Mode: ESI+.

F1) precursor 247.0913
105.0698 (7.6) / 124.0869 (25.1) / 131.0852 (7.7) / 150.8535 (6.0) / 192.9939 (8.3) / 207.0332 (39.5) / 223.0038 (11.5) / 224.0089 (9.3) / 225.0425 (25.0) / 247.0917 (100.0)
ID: Likely siloxane background ion. Retention 215 s.

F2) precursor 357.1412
75.9404 (11.1) / 77.9402 (8.4) / 82.9078 (9.5) / 102.0911 (22.8) [C5H12NO+] / 123.0412 (11.5) [C5H8NaO2+] / 137.0573 (12.3) [C6H10NaO2+] / 153.9762 (8.7) / 209.0783 (12.4) [C9H14NaO4+] / 281.1252 (38.9) [C15H18N2NaO2+ (C2H4O3 lost)] / 325.1155 (100.0) [C16H18N2NaO4+ (CH4O lost)] / 357.1465 (14.5)
ID: Likely formula C17H22N2O5 ([M+Na]+, ion C17H22N2NaO5+). This scan alone may not settle the call. Retention 216 s.

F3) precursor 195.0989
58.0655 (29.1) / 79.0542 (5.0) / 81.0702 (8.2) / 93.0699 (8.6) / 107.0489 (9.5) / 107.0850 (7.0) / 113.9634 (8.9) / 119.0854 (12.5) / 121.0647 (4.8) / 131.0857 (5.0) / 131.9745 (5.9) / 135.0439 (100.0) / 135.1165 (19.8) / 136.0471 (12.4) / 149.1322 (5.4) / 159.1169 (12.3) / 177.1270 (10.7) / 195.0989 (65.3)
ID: Tentative composition C9H16NaO3+. The call may need more than this one scan. Retention 193 s.

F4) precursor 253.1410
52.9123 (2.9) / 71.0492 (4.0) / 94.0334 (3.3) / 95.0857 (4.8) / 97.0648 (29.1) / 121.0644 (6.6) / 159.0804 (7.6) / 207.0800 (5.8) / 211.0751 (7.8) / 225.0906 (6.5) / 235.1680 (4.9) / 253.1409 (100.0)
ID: Low-mass fragments fit 97.0648 C6H9O+, 95.0857 C7H11+, 71.0492 C4H7O+. No confident formula. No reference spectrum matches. Retention 201 s.

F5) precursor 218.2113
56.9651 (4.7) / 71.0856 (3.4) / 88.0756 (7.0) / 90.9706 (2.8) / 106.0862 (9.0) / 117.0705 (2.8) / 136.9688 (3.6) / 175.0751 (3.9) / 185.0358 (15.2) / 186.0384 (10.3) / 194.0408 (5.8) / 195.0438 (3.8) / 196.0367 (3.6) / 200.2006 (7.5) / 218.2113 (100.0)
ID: The ion is C12H28NO2+. Retention 202 s.

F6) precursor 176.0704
56.9653 (3.3) / 91.0542 (2.7) / 105.0699 (3.6) / 107.0854 (3.5) / 119.0855 (6.0) / 130.0651 (100.0) [C9H8N+ indolylmethyl (quinolinium)] / 131.0683 (2.8) / 131.0851 (2.8) / 132.0390 (2.1) / 133.1011 (5.5) / 135.0802 (2.5) / 141.0445 (2.1) / 142.0280 (4.2) / 145.0283 (4.0) [C9H5O2+ (CH5N lost)] / 147.1170 (2.4) / 157.1010 (4.5) / 159.1172 (3.7) / 176.0701 (13.8) [C10H10NO2+ (precursor)]
ID: [M+H]+ of C10H9NO2, probably Indole-3-acetic acid, O=C(O)Cc1c[nH]c2ccccc12. Class: Indoles and derivatives. Retention 188 s.
Candidates for C10H9NO2 [M+H]+, with the chance of each: Indole-3-acetic acid, O=C(O)Cc1c[nH]c2ccccc12 0.73 | not listed 0.27

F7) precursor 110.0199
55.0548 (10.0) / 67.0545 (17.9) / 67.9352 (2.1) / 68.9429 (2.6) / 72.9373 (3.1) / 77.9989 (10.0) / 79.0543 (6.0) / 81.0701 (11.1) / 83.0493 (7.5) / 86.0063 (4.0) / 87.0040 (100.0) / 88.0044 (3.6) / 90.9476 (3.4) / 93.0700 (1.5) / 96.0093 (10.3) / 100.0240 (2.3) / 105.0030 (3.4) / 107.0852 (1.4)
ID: Reads as magnesium adduct ion (MgC2H4N3O+). This scan alone may not settle the call. Retention 200 s.

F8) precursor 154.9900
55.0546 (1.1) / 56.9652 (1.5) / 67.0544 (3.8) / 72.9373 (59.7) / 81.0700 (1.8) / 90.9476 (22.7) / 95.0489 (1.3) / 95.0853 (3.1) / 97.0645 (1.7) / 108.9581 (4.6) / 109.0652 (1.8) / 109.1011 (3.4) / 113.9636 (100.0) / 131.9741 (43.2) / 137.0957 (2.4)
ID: Likely inorganic or metal-containing ion. Retention 210 s.

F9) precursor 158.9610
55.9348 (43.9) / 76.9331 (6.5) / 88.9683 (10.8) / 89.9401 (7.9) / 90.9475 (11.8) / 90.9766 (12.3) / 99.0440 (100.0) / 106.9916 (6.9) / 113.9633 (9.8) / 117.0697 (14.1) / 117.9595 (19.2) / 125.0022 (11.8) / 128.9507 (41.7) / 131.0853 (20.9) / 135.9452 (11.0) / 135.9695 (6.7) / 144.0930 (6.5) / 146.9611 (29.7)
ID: Likely inorganic or metal-containing ion. Retention 208 s.

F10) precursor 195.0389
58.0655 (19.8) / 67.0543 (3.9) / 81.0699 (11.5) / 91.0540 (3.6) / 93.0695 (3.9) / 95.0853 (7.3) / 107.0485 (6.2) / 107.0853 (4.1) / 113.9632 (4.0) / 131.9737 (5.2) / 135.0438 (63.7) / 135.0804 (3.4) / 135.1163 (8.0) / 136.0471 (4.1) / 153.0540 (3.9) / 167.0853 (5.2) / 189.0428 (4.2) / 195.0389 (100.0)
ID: No confident formula. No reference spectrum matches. Retention 216 s.

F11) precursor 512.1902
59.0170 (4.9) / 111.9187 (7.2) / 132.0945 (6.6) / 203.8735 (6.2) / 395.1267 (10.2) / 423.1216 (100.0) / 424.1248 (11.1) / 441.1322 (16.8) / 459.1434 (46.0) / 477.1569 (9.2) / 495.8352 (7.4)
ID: Candidate ion formulas, none certain: C27H30NO9+ 0.56. Assuming C27H30NO9+: fragment formulas: 459.1434 C27H23O7+, 441.1322 C27H21O6+, 423.1216 C27H19O5+, 395.1267 C26H19O4+. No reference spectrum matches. Retention 215 s.

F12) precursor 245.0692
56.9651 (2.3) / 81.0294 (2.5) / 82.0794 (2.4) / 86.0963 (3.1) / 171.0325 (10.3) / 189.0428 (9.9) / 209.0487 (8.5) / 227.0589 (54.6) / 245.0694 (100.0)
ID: Likely metal adduct ion. Retention 194 s.

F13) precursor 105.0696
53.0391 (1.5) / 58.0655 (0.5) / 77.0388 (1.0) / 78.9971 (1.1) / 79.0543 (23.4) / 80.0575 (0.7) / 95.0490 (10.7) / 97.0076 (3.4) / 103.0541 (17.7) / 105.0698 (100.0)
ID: The ion is C8H9+. Retention 215 s.

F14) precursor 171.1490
55.0547 (6.9) [C4H7+] / 56.9650 (1.3) / 72.0446 (60.1) [C3H6NO+ (C6H13N lost)] / 83.0856 (16.0) [C6H11+ (C3H8N2O lost)] / 86.0963 (1.9) / 88.9527 (1.6) / 89.0709 (91.7) [C3H9N2O+ (C6H10 lost)] / 89.9395 (2.0) / 97.1011 (1.7) / 100.1119 (2.6) / 107.9503 (4.5) / 113.1069 (2.2) / 125.9613 (4.2) / 130.9663 (8.5) / 142.1463 (3.2) / 148.9770 (17.2) / 171.1491 (100.0) [C9H19N2O+ (precursor)]
ID: Likely formula C9H18N2O ([M+H]+, ion C9H19N2O+). Retention 196 s.
Candidates for C9H18N2O [M+H]+, with the chance of each: 3-Cyclohexyl-1,1-dimethylurea, CN(C)C(=O)NC1CCCCC1 0.28 | not listed 0.72

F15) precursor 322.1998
93.0694 (5.7) [C7H9+] / 125.0961 (5.1) [C8H13O+] / 276.1956 (9.0) [C17H26NO2+ (CH2O2 lost)] / 304.1903 (17.9) [C18H26NO3+ (H2O lost)] / 322.2008 (100.0) [C18H28NO4+ (precursor)]
ID: Tentative composition C18H28NO4+. This scan alone may not settle the call. Retention 193 s.
Candidates for C18H27NO4 [M+H]+, with the chance of each: Croomine, CC1CC(C2CCC3N2CCCCC32CC(C)C(=O)O2)OC1=O 0.08 | C=C(CCCCCCN1C(=O)C2CCC(C)CC2C1=O)C(=O)O 0.03 | not listed 0.89

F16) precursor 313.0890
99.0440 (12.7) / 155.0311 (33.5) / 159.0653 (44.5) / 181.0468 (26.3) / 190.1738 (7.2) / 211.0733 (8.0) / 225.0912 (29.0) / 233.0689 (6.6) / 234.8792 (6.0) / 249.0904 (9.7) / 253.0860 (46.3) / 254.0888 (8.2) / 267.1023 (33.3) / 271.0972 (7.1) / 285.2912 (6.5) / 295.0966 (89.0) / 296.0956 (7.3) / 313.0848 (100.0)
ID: Mass differences fit C5H8O4 to 181.0468. Low-mass fragments fit 159.0653 C7H11O4+, 99.0440 C5H7O2+. No confident formula. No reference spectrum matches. Retention 210 s.

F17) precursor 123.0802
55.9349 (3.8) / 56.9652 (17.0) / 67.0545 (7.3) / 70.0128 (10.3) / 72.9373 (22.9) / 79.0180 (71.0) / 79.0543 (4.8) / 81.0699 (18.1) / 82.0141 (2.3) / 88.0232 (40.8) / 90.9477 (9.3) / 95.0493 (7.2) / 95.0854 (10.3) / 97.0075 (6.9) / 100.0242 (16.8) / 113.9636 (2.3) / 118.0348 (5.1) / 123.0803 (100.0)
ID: Likely formula C8H10O ([M+H]+, ion C8H11O+). Retention 207 s.

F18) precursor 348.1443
50.9658 (4.4) / 62.9427 (5.0) / 107.0493 (7.1) [C7H7O+] / 169.9111 (5.7) / 193.8820 (6.9) / 253.0858 (12.5) [C16H13O3+ (C2H9NO3 lost)] / 277.0861 (33.9) [C18H13O3+ (H9NO3 lost)] / 295.0966 (100.0) [C18H15O4+ (2 H2O + NH3 lost)] / 296.0995 (13.4) / 311.1038 (14.2) / 329.1131 (13.7) / 330.1161 (9.1)
ID: Likely formula C18H18O6 ([M+NH4]+, ion C18H22NO6+). Retention 188 s.
Candidates for C18H18O6 [M+NH4]+, with the chance of each: O=C(O)CCc1ccc(O)c(-c2cc(CCC(=O)O)ccc2O)c1 0.12 | not listed 0.88

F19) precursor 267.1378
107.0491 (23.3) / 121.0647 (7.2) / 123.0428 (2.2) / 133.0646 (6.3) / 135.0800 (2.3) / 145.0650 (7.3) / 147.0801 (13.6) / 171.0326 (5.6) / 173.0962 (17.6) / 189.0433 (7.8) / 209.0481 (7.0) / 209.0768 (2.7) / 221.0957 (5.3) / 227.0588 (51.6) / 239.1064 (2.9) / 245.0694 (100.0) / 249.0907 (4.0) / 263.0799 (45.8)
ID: The ion is C18H19O2+. This scan alone may not settle the call. Some main peaks are unassigned, so the spectrum may be mixed. Retention 192 s.

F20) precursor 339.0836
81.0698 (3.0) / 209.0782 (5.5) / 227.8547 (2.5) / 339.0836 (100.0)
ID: Tentative composition C17H16NaO6+. This scan alone may not settle the call. Retention 191 s.

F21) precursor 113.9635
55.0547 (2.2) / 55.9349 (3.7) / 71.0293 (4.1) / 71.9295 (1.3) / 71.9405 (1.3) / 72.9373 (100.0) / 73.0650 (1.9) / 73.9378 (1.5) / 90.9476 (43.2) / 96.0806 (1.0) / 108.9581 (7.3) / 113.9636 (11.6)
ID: Reads as iron adduct ion (FeC2H4NO+). Retention 200 s.

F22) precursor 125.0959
55.0183 (14.7) [C3H3O+ (C5H10 lost)] / 55.0547 (93.0) [C4H7+ (C4H6O lost)] / 56.9652 (7.6) / 57.0340 (2.8) / 67.0545 (18.4) [C5H7+ (C3H6O lost)] / 69.0338 (6.9) [C4H5O+ (C4H8 lost)] / 69.0701 (25.0) [C5H9+ (C3H4O lost)] / 79.0544 (25.8) [C6H7+ (C2H6O lost)] / 81.0700 (46.5) [C6H9+ (C2H4O lost)] / 83.0492 (11.0) [C5H7O+ (C3H6 lost)] / 83.0856 (11.2) [C6H11+ (C2H2O lost)] / 84.9597 (30.2) / 91.0542 (2.9) / 96.0807 (5.6) / 97.1011 (43.9) [C7H13+ (CO lost)] / 102.9702 (5.8) / 107.0854 (19.9) [C8H11+ (H2O lost)] / 125.0960 (100.0) [C8H13O+ (precursor)]
ID: Likely formula C8H12O ([M+H]+, ion C8H13O+). Retention 191 s.

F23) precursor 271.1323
107.0491 (34.0) [C7H7O+] / 111.0438 (12.0) [C6H7O2+] / 123.0438 (24.7) [C7H7O2+] / 124.0755 (7.0) / 133.0644 (15.1) [C9H9O+] / 146.0728 (5.9) / 147.0802 (60.0) [C10H11O+] / 147.1171 (5.8) [C11H15+] / 148.0833 (7.3) / 159.0804 (9.3) [C11H11O+] / 161.0960 (100.0) [C11H13O+] / 162.0986 (6.0) / 163.0755 (31.3) [C10H11O2+] / 177.0901 (34.1) [C11H13O2+ (C6H6O lost)] / 195.0799 (6.3) [C14H11O+ (C3H8O2 lost)] / 252.1589 (6.3) / 253.1602 (8.3) / 271.1326 (78.0) [C17H19O3+ (precursor)]
ID: Likely formula C17H18O3 ([M+H]+, ion C17H19O3+). Retention 208 s.

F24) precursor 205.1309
72.0809 (1.2) / 105.0695 (1.3) / 113.9635 (1.4) / 117.0702 (0.9) / 145.0646 (15.3) / 145.1011 (1.6) / 146.0686 (1.0) / 159.0806 (2.3) / 159.1166 (1.3) / 163.1129 (1.0) / 178.1201 (77.4) [C9H17NNaO+ (HCN lost)] / 179.1236 (3.3) / 187.0750 (5.0) / 196.1306 (1.7) / 205.1311 (100.0) [C10H18N2NaO+ (precursor)]
ID: Tentative composition C10H18N2NaO+. Retention 197 s.

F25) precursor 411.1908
72.0808 (5.4) [C4H10N+] / 89.1072 (6.8) [C4H13N2+] / 117.0331 (2.9) / 145.0283 (21.7) [C9H5O2+] / 147.0439 (46.4) [C9H7O2+ coumaroyl acylium] / 148.0477 (2.6) / 172.0770 (3.1) / 177.0545 (100.0) [C10H9O3+ feruloyl acylium] / 178.0576 (6.5) / 218.1176 (4.6) [C13H16NO2+] / 232.0228 (3.4) / 235.1435 (26.9) [C13H19N2O2+] / 248.1293 (3.0) / 265.1542 (21.7) [C14H21N2O3+] / 301.2885 (3.0) / 323.2258 (2.7)
ID: [M+H]+ of C23H26N2O5, probably COc1cc(C=CC(=O)NCCCCNC(=O)C=Cc2ccc(O)cc2)ccc1O. Class: Cinnamic acids and derivatives. Retention 206 s.
Candidates for C23H26N2O5 [M+H]+, with the chance of each: COc1cc(C=CC(=O)NCCCCNC(=O)C=Cc2ccc(O)cc2)ccc1O 0.72 | Coumaroyl feruloylputrescine, COc1cc(C=CC(=O)N(CCCCN)C(=O)C=Cc2ccc(O)cc2)ccc1O 0.04 | not listed 0.24

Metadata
Organism or sample type: Ceratotherium simum simum (southern white rhinoceros)
Instrument: Q Exactive
Study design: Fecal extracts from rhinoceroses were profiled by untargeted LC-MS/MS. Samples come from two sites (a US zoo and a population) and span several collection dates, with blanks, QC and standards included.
Sample metadata: extract: methanol-water (1:1); setting: zoo; latitude and longitude as deposited: 32.88 N, 117.23 W; method: C18 reverse phase, positive ESI, Q Exactive; material: feces; health: healthy; sex: female
Dataset: SD Zoo - Rhino fecal samples 2019
